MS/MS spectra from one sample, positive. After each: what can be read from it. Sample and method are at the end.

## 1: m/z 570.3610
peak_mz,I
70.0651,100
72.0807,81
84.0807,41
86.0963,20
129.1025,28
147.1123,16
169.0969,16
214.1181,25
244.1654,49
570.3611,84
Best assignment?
Low-mass fragments fit 169.0969 C8H13N2O2+, 147.1123 C6H15N2O2+, 129.1025 C6H13N2O+, 86.0963 C5H12N+, 84.0807 C5H10N+, 72.0807 C4H10N+, 70.0651 C4H8N+. Observed at 205 s.

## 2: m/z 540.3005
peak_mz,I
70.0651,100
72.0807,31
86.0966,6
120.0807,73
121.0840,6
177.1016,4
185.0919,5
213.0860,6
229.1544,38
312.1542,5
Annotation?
Low-mass fragments fit 120.0807 C8H10N+, 86.0966 C5H12N+, 72.0807 C4H10N+, 70.0651 C4H8N+. Observed at 248 s.

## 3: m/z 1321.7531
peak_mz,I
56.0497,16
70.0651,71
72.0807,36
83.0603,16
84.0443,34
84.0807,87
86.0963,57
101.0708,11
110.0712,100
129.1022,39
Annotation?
Low-mass fragments fit 129.1022 C6H13N2O+, 110.0712 C5H8N3+, 101.0708 C4H9N2O+, 86.0963 C5H12N+, 84.0807 C5H10N+, 84.0443 C4H6NO+, 83.0603 C4H7N2+, 72.0807 C4H10N+, 70.0651 C4H8N+, 56.0497 C3H6N+. Observed at 250 s.

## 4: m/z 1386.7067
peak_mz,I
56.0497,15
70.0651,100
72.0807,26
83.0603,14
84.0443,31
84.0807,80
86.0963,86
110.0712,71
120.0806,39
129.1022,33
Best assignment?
Low-mass fragments fit 129.1022 C6H13N2O+, 120.0806 C8H10N+, 110.0712 C5H8N3+, 86.0963 C5H12N+, 84.0807 C5H10N+, 84.0443 C4H6NO+, 83.0603 C4H7N2+, 72.0807 C4H10N+, 70.0651 C4H8N+, 56.0497 C3H6N+. Observed at 285 s.

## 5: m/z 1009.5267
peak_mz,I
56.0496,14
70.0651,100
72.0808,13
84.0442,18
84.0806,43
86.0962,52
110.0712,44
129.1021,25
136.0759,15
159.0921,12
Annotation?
Tentative composition C60H73N4O10+. This ion alone may not settle the call. Observed at 290 s.
Fragment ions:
56.0496 C3H6N+
70.0651 C4H8N+
72.0808 C4H10N+
84.0442 C4H6NO+
84.0806 C5H10N+
86.0962 C5H12N+
110.0712 C5H8N3+
129.1021 C6H13N2O+
136.0759 C8H10NO+
159.0921 C10H11N2+

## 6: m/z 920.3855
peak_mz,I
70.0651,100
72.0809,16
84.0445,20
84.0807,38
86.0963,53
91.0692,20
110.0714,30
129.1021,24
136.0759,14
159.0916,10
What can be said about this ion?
Low-mass fragments fit 159.0916 C10H11N2+, 136.0759 C8H10NO+, 129.1021 C6H13N2O+, 110.0714 C5H8N3+, 86.0963 C5H12N+, 84.0807 C5H10N+, 84.0445 C4H6NO+, 72.0809 C4H10N+, 70.0651 C4H8N+. Observed at 292 s.

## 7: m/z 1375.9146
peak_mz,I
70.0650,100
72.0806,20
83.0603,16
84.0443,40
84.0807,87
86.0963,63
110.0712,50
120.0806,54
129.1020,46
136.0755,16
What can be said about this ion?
Low-mass fragments fit 136.0755 C8H10NO+, 129.1020 C6H13N2O+, 120.0806 C8H10N+, 110.0712 C5H8N3+, 86.0963 C5H12N+, 84.0807 C5H10N+, 84.0443 C4H6NO+, 83.0603 C4H7N2+, 72.0806 C4H10N+, 70.0650 C4H8N+. Observed at 294 s.

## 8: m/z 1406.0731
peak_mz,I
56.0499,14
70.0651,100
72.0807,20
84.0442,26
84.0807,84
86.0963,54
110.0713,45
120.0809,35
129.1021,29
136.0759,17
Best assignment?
Low-mass fragments fit 136.0759 C8H10NO+, 129.1021 C6H13N2O+, 120.0809 C8H10N+, 110.0713 C5H8N3+, 86.0963 C5H12N+, 84.0807 C5H10N+, 84.0442 C4H6NO+, 72.0807 C4H10N+, 70.0651 C4H8N+, 56.0499 C3H6N+. Observed at 295 s.

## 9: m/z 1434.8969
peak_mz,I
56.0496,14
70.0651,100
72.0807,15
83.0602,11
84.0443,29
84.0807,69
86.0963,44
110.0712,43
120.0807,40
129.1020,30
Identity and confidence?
Low-mass fragments fit 129.1020 C6H13N2O+, 120.0807 C8H10N+, 110.0712 C5H8N3+, 86.0963 C5H12N+, 84.0807 C5H10N+, 84.0443 C4H6NO+, 83.0602 C4H7N2+, 72.0807 C4H10N+, 70.0651 C4H8N+, 56.0496 C3H6N+. Observed at 295 s.

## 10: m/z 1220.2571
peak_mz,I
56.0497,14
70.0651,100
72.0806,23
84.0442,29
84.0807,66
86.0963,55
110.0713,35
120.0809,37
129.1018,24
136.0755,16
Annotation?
Low-mass fragments fit 136.0755 C8H10NO+, 120.0809 C8H10N+, 110.0713 C5H8N3+, 86.0963 C5H12N+, 84.0807 C5H10N+, 84.0442 C4H6NO+, 72.0806 C4H10N+, 70.0651 C4H8N+, 56.0497 C3H6N+. Observed at 296 s.

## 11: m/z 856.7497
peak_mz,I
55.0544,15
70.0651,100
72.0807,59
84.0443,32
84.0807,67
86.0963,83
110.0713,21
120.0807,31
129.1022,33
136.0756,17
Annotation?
Low-mass fragments fit 136.0756 C8H10NO+, 129.1022 C6H13N2O+, 120.0807 C8H10N+, 110.0713 C5H8N3+, 86.0963 C5H12N+, 84.0807 C5H10N+, 84.0443 C4H6NO+, 72.0807 C4H10N+, 70.0651 C4H8N+, 55.0544 C4H7+. Observed at 296 s.

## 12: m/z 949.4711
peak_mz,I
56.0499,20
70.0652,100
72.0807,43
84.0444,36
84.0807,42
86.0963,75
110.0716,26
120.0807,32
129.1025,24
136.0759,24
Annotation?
Low-mass fragments fit 136.0759 C8H10NO+, 129.1025 C6H13N2O+, 120.0807 C8H10N+, 86.0963 C5H12N+, 84.0807 C5H10N+, 84.0444 C4H6NO+, 72.0807 C4H10N+, 70.0652 C4H8N+, 56.0499 C3H6N+. Observed at 304 s.

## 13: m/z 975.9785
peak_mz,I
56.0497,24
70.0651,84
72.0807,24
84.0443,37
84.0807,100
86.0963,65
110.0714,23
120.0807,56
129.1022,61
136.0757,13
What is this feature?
Low-mass fragments fit 136.0757 C8H10NO+, 129.1022 C6H13N2O+, 120.0807 C8H10N+, 110.0714 C5H8N3+, 86.0963 C5H12N+, 84.0807 C5H10N+, 84.0443 C4H6NO+, 72.0807 C4H10N+, 70.0651 C4H8N+, 56.0497 C3H6N+. Observed at 305 s.

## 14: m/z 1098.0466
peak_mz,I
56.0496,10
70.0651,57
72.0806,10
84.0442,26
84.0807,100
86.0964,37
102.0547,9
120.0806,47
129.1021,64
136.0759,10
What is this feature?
Low-mass fragments fit 136.0759 C8H10NO+, 129.1021 C6H13N2O+, 120.0806 C8H10N+, 102.0547 C4H8NO2+, 86.0964 C5H12N+, 84.0807 C5H10N+, 84.0442 C4H6NO+, 72.0806 C4H10N+, 70.0651 C4H8N+, 56.0496 C3H6N+. Observed at 307 s.

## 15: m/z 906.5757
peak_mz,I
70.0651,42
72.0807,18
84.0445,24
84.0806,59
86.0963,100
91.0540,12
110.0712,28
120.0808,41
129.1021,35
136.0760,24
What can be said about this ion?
Low-mass fragments fit 136.0760 C8H10NO+, 129.1021 C6H13N2O+, 120.0808 C8H10N+, 110.0712 C5H8N3+, 91.0540 C7H7+, 86.0963 C5H12N+, 84.0806 C5H10N+, 84.0445 C4H6NO+, 72.0807 C4H10N+, 70.0651 C4H8N+. Observed at 363 s.

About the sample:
Species: Mus musculus
Acquired on: Q Exactive
Preparation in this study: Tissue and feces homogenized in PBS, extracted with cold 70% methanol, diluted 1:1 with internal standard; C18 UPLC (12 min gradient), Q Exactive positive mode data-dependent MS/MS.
Genotype: wild type
Material: cecum
Extract: 70% methanol
Study: BAAT knockout mouse metabolome
